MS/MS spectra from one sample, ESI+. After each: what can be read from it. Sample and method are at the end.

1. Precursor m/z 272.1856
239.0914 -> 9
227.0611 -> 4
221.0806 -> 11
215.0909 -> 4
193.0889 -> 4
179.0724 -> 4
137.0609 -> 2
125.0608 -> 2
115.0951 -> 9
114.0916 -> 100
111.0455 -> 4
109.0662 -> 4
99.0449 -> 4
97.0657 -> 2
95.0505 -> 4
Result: Ion C14H26NO4+, likely [M+H]+ of C14H25NO4; structure open. Eluted at 1.2 min.
Fragment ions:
114.0916 C6H12NO+

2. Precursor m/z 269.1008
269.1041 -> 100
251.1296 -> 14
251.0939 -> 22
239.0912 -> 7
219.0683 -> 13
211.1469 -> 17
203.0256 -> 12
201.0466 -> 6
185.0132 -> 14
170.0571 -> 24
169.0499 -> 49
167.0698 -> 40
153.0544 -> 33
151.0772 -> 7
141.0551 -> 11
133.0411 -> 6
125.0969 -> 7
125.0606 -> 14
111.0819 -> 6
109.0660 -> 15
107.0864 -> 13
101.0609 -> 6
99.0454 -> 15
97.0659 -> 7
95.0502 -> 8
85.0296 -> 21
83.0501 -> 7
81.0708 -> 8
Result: Candidate ion formulas, none certain: C13H17O6+ (41% of fragment height). If right, neutral C13H16O6, [M+H]+. Under C13H17O6+: assigned ions: 239.0912 C12H15O5+, 169.0499 C8H9O4+, 167.0698 C9H11O3+, 153.0544 C8H9O3+, 141.0551 C7H9O3+, 125.0606 C7H9O2+, 107.0864 C8H11+, 95.0502 C6H7O+, 83.0501 C5H7O+, 81.0708 C6H9+. Mass differences fit CH2O to 239.0912. Eluted at 0.9 min.

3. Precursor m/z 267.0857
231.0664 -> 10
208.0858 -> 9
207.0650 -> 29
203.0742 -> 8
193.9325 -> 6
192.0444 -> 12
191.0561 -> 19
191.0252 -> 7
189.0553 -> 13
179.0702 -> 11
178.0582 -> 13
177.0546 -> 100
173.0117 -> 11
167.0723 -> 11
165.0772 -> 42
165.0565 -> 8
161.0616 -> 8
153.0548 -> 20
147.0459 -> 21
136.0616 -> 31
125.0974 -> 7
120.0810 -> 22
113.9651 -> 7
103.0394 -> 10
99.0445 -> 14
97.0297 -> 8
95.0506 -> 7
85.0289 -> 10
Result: Mass differences fit C2H4O2 to 207.0650. Small ions: 153.0548 C8H9O3+, 120.0810 C8H10N+, 103.0394 C4H7O3+, 99.0445 C5H7O2+, 85.0289 C4H5O2+. Eluted at 0.6 min.

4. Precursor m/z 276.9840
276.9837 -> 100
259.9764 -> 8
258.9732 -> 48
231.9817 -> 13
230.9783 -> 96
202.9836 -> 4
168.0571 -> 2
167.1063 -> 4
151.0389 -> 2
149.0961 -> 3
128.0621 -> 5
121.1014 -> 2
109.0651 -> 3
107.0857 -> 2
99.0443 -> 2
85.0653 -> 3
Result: Candidate ion formulas, none certain: C9H9O6S2+ (57% of fragment height). Mass differences fit H2O to 258.9732, CH2O2 to 230.9783. Eluted at 2.7 min.

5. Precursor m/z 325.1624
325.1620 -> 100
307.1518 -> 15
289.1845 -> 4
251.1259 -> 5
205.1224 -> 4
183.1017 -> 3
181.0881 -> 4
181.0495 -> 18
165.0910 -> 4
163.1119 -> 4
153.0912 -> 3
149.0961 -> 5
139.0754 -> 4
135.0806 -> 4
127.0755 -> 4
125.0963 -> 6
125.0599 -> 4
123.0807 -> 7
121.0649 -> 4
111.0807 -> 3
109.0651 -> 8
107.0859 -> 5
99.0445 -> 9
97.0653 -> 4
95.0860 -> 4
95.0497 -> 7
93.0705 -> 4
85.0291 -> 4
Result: Ion C15H26NaO6+, likely [M+Na]+ of C15H26O6; structure open. A better scan would help confirm this. Eluted at 2.3 min.
Fragment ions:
85.0291 C4H5O2+
93.0705 C7H9+
95.0497 C6H7O+
95.0860 C7H11+
97.0653 C6H9O+
99.0445 C5H7O2+
107.0859 C8H11+
109.0651 C7H9O+
111.0807 C7H11O+
121.0649 C8H9O+
125.0599 C7H9O2+
127.0755 C7H11O2+
139.0754 C8H11O2+
153.0912 C9H13O2+
163.1119 C11H15O+
165.0910 C10H13O2+
183.1017 C10H15O3+
205.1224 C13H17O2+
251.1259 C12H20NaO4+ (loss of C3H6O2)
307.1518 C15H24NaO5+ (loss of H2O)
325.1620 C15H26NaO6+ precursor

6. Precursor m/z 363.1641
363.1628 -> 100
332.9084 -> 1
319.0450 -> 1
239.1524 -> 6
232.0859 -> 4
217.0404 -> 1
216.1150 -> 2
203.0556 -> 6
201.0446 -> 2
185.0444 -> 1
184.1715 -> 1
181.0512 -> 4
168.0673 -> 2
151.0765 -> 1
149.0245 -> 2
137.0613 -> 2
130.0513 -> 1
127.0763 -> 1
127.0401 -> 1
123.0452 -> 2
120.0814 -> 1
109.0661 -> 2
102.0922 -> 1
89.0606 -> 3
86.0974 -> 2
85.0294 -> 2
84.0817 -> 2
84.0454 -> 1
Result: Small ions: 120.0814 C8H10N+. Eluted at 0.6 min.

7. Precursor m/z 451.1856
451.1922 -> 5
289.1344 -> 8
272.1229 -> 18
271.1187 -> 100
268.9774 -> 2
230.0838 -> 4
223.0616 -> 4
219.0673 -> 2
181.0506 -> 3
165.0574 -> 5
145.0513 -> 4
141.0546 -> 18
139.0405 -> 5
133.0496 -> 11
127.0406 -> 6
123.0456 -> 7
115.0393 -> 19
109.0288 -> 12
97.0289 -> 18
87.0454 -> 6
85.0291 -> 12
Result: Small ions: 141.0546 C7H9O3+, 115.0393 C5H7O3+, 109.0288 C6H5O2+, 97.0289 C5H5O2+, 85.0291 C4H5O2+. Eluted at 0.6 min.

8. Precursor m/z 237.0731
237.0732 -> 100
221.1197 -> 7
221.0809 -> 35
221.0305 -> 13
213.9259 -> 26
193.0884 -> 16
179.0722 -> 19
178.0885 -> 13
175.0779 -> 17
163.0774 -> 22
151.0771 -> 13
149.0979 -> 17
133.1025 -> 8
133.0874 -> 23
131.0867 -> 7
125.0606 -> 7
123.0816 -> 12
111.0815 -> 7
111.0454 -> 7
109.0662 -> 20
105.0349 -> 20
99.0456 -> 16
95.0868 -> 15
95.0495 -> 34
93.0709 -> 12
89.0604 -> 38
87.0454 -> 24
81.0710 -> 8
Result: The ion is C10H14NaO5+. Another ion of the same compound would help confirm this. Eluted at 1.3 min.

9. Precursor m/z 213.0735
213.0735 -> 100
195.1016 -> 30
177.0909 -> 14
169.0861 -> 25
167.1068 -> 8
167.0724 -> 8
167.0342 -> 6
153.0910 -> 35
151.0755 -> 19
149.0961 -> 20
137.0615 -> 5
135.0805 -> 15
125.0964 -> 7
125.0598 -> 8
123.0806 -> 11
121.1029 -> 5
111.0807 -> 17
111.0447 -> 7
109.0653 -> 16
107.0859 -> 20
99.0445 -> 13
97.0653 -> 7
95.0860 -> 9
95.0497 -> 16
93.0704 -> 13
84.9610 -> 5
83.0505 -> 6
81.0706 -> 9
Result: Tentative composition C8H14NaO5+. Another ion of the same compound would help confirm this. Eluted at 1.5 min.

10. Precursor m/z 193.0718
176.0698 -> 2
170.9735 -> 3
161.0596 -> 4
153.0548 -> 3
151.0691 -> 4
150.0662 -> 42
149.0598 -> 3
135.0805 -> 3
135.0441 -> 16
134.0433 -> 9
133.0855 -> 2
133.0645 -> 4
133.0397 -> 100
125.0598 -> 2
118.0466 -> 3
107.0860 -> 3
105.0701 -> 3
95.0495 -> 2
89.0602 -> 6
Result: Ion C8H9N4O2+, likely [M+H]+ of C8H8N4O2; structure open. Eluted at 0.9 min.
Fragment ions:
133.0397 C7H5N2O+ (loss of CH4N2O)
150.0662 C7H8N3O+ (loss of HNCO)

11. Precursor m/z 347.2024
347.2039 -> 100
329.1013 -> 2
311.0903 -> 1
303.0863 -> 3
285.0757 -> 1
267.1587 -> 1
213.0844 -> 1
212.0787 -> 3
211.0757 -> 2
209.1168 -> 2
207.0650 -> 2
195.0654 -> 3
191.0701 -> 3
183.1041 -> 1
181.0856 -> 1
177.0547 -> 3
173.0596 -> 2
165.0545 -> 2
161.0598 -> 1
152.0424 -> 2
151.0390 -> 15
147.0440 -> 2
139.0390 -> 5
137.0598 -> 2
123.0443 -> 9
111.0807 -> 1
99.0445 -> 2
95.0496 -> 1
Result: Small ions: 139.0390 C7H7O3+, 123.0443 C7H7O2+, 111.0807 C7H11O+, 99.0445 C5H7O2+, 95.0496 C6H7O+. Eluted at 2.4 min.

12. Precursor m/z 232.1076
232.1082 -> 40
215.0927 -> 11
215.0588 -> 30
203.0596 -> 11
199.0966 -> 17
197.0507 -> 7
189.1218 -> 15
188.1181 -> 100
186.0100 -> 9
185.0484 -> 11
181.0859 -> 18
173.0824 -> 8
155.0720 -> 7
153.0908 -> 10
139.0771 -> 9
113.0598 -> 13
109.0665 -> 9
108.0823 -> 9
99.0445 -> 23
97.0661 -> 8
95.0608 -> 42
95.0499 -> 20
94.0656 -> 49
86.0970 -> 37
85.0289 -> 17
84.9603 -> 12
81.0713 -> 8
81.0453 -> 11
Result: Tentative composition C12H14N3O2+. The call may need more than this one scan. Eluted at 0.7 min.
Fragment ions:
81.0453 C4H5N2+
85.0289 C4H5O2+
94.0656 C6H8N+
95.0499 C6H7O+
95.0608 C5H7N2+
99.0445 C5H7O2+
113.0598 C6H9O2+
188.1181 C11H14N3+ (loss of CO2)
232.1082 C12H14N3O2+ precursor

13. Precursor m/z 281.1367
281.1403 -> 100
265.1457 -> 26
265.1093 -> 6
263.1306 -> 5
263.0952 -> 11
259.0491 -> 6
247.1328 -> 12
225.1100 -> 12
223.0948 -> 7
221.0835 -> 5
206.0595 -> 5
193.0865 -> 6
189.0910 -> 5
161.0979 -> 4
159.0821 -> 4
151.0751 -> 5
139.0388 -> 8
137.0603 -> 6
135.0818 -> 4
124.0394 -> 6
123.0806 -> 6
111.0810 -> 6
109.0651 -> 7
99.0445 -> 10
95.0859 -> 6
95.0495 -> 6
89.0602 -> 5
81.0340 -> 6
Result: Small ions: 111.0810 C7H11O+, 109.0651 C7H9O+, 99.0445 C5H7O2+, 95.0859 C7H11+, 95.0495 C6H7O+, 89.0602 C4H9O2+, 81.0340 C5H5O+. Eluted at 1.7 min.

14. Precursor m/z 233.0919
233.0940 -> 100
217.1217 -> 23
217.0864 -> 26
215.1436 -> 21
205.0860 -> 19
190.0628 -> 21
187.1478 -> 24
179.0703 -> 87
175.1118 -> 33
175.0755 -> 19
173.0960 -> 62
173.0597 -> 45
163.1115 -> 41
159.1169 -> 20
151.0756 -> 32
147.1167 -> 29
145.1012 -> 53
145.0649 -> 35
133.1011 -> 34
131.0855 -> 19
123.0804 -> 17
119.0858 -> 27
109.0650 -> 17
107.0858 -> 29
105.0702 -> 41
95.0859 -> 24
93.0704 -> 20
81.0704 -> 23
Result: Small ions: 145.1012 C11H13+, 133.1011 C10H13+, 131.0855 C10H11+, 119.0858 C9H11+, 109.0650 C7H9O+, 107.0858 C8H11+, 105.0702 C8H9+, 95.0859 C7H11+, 93.0704 C7H9+, 81.0704 C6H9+. Eluted at 2.8 min.

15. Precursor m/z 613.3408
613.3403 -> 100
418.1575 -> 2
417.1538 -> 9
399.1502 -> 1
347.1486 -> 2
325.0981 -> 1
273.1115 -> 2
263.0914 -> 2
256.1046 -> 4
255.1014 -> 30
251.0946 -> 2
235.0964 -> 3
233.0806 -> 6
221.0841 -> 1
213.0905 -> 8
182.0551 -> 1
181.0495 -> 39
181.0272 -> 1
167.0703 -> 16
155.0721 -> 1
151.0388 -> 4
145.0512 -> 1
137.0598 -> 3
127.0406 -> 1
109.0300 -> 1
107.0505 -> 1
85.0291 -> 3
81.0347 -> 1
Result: [M+Na]+ of C26H54O14; a weak lead is HO-PEG13-OH, OCCOCCOCCOCCOCCOCCOCCOCCOCCOCCOCCOCCOCCO or something close to it. Another ion of the same compound would help confirm this. Eluted at 2.5 min.
Fragment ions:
85.0291 C4H5O2+
137.0598 C8H9O2+
151.0388 C8H7O3+
167.0703 C9H11O3+
181.0495 C9H9O4+
213.0905 C14H13O2+
233.0806 C13H13O4+
235.0964 C13H15O4+
255.1014 C16H15O3+
263.0914 C14H15O5+
273.1115 C16H17O4+
613.3403 C26H54NaO14+ precursor

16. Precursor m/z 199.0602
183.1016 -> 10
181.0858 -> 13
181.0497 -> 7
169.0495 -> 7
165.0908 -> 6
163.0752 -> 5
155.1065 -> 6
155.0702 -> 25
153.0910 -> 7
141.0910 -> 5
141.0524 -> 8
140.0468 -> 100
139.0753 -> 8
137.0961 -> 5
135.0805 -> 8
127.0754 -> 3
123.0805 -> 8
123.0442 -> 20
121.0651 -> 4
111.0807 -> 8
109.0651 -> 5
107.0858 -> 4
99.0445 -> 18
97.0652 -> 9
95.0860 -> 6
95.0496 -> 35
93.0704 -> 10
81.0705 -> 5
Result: [M+H]+ of C9H10O5; a weak lead is Syringic acid, COc1cc(C(=O)O)cc(OC)c1O or something close to it. Likely class: Benzene and substituted derivatives. Eluted at 1.7 min.
Possible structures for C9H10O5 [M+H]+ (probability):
Syringic acid, COc1cc(C(=O)O)cc(OC)c1O 0.16
3-Hydroxy-4,5-dimethoxybenzoic acid, COc1cc(C(=O)O)cc(O)c1OC 0.16
other 0.68
Fragment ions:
81.0705 C6H9+
93.0704 C7H9+
95.0496 C6H7O+
97.0652 C6H9O+
99.0445 C5H7O2+
109.0651 C7H9O+ (loss of C2H2O4)
111.0807 C7H11O+ (loss of C2O4)
121.0651 C8H9O+ (loss of CH2O4)
123.0442 C7H7O2+ (loss of C2H4O3)
140.0468 C7H8O3+•
155.0702 C8H11O3+ (loss of CO2)
169.0495 C8H9O4+ (loss of CH2O)
181.0497 C9H9O4+ (loss of H2O)

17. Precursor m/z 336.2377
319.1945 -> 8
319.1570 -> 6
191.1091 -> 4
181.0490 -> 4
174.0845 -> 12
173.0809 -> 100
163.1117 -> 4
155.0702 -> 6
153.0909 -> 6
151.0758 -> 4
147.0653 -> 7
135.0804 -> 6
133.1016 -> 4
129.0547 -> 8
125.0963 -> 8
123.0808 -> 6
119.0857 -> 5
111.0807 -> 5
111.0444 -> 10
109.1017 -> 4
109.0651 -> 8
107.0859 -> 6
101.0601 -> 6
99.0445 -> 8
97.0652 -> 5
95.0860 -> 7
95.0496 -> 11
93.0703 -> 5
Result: Ion C16H34NO6+, likely [M+NH4]+ of C16H30O6; structure open. Eluted at 2.9 min.
Fragment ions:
93.0703 C7H9+
95.0496 C6H7O+
95.0860 C7H11+
97.0652 C6H9O+
99.0445 C5H7O2+
101.0601 C5H9O2+
107.0859 C8H11+
109.0651 C7H9O+
109.1017 C8H13+
111.0444 C6H7O2+
111.0807 C7H11O+
119.0857 C9H11+
129.0547 C6H9O3+
133.1016 C10H13+
147.0653 C6H11O4+
151.0758 C9H11O2+
153.0909 C9H13O2+
155.0702 C8H11O3+
173.0809 C8H13O4+

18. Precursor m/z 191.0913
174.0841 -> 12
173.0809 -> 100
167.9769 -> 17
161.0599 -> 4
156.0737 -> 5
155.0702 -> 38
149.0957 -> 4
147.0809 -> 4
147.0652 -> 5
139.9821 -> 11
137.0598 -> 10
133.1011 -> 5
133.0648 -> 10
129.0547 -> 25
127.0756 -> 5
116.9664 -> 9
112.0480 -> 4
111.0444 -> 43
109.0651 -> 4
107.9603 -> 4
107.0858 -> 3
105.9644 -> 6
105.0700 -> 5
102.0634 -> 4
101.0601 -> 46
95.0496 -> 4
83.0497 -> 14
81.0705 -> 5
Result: [M+H]+ of C8H14O5; best candidate, uncertain: 6-(2-hydroxyethoxy)-6-oxohexanoic acid, O=C(O)CCCCC(=O)OCCO. Eluted at 1.4 min.
Possible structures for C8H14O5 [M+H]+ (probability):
6-(2-hydroxyethoxy)-6-oxohexanoic acid, O=C(O)CCCCC(=O)OCCO 0.51
5-(2-hydroxy-1,3-dioxolan-2-yl)pentanoic acid, O=C(O)CCCCC1(O)OCCO1 0.03
other 0.46
Fragment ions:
81.0705 C6H9+
83.0497 C5H7O+
101.0601 C5H9O2+ (loss of C3H6O3)
109.0651 C7H9O+ (loss of CH6O4)
111.0444 C6H7O2+ (loss of C2H8O3)
127.0756 C7H11O2+ (loss of CH2O2 + H2O)
129.0547 C6H9O3+ (loss of C2H6O2)
137.0598 C8H9O2+ (loss of 3 H2O)
147.0652 C6H11O4+ (loss of C2H4O)
155.0702 C8H11O3+ (loss of 2 H2O)
173.0809 C8H13O4+ (loss of H2O)

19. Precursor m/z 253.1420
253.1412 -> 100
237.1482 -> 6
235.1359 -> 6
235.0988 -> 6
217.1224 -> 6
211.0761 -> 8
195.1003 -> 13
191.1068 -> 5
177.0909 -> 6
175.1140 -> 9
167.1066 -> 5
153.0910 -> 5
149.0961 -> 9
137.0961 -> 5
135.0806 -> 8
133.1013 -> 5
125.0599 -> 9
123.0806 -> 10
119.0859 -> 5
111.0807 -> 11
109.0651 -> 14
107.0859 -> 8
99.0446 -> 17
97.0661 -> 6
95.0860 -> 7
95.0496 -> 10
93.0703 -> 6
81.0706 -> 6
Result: Mass differences fit 2 H2O to 217.1224. Small ions: 137.0961 C9H13O+, 133.1013 C10H13+, 125.0599 C7H9O2+, 119.0859 C9H11+, 111.0807 C7H11O+, 109.0651 C7H9O+, 107.0859 C8H11+, 99.0446 C5H7O2+, 95.0860 C7H11+, 95.0496 C6H7O+, 93.0703 C7H9+, 81.0706 C6H9+. Eluted at 2.2 min.

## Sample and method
Source given for the study: environmental samples
Mass spectrometer: Q-Exactive
Preparation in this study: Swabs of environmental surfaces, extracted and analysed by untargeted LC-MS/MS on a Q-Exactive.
Setting: human habitat
Material: environmental swab
Data set: MS Human Habitat Group 2
Accession: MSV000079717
